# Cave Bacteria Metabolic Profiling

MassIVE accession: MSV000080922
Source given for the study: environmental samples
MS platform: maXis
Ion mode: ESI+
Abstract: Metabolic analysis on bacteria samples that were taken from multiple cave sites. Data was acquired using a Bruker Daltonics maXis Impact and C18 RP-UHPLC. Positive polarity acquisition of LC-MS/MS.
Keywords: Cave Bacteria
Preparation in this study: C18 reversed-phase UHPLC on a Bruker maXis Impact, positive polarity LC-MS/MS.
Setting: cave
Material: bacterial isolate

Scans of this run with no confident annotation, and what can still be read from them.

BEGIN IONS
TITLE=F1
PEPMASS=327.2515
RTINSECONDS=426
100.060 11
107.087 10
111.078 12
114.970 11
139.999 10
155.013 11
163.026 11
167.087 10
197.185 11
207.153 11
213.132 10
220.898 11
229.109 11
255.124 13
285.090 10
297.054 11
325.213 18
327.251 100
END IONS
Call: Tentative composition C19H35O4+. This ion alone may not settle the call. Some main peaks are unassigned, so the spectrum may be mixed.

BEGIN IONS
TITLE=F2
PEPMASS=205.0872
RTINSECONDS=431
93.032 20 C6H5O+
101.060 12 C5H9O2+
116.974 9
119.071 16
121.028 49 C7H5O2+ (C5H8O lost)
122.032 10
130.960 9
144.081 9
147.972 11
148.841 10
148.971 21
149.023 100 C8H5O3+ (C4H8 lost)
150.026 15
152.963 12
164.973 9
165.986 11
166.978 26
169.107 12
END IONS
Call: The ion is C12H13O3+. This scan alone may not settle the call. Estimated probability 0.95.

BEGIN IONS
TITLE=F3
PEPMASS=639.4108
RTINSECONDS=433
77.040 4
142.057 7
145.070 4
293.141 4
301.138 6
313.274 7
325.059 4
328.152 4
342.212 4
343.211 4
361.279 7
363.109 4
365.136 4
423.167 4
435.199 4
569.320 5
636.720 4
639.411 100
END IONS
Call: Tentative composition C33H60NaO10+. This ion alone may not settle the call.

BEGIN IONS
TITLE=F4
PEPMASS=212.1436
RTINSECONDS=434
79.054 9 C6H7+
81.042 8
92.052 10
93.058 15
94.062 11
105.061 8
113.032 8
117.075 10
120.081 100 C8H10N+ (C7H8 lost)
121.085 11
131.088 8
167.066 8
167.076 13
168.081 13 C12H10N+ (C3H8 lost)
169.089 15
169.118 8
170.097 19 C12H12N+ (C3H6 lost)
212.143 34 precursor
END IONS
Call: C15H18N+; most likely C15H17N as [M+H]+. No structure assigned. Estimated probability 0.80.
Ranked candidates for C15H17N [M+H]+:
- N-phenyl-4-propan-2-ylaniline, CC(C)c1ccc(Nc2ccccc2)cc1 (0.15)
- not listed (0.85)

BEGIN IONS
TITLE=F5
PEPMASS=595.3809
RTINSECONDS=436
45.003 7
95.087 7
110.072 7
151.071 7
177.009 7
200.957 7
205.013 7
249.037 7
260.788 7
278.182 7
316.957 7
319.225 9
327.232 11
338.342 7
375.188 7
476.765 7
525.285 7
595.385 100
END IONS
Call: Tentative composition C31H56NaO9+. This ion alone may not settle the call.

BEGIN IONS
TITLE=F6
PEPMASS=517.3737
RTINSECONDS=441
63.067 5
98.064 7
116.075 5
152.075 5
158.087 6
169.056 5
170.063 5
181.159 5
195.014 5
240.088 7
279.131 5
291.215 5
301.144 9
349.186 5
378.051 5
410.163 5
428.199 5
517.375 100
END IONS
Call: Tentative composition C26H54NaO8+. This ion alone may not settle the call.

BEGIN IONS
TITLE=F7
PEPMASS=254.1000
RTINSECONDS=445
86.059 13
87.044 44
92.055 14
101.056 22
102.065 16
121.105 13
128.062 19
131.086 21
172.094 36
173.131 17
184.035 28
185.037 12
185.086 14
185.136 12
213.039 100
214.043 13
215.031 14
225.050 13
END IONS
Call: Low-mass fragments fit 87.044 C4H7O2+, 86.059 C4H8NO+. No formula scored well. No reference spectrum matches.

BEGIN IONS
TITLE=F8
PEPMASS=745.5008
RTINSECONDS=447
111.118 5 C8H15+
124.908 5
125.137 6
137.135 5
176.991 5
195.003 100 C3H9NaO6P+
196.005 7
198.122 5
239.238 6 C16H31O+
396.249 5
401.203 7
519.353 5
551.503 30
552.505 17
573.486 8
574.490 8
577.519 9
745.501 28 precursor
END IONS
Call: C38H75NaO10P+; most likely C38H75O10P as [M+Na]+. No structure assigned. Class: Glycerophospholipids. Estimated probability 0.74.
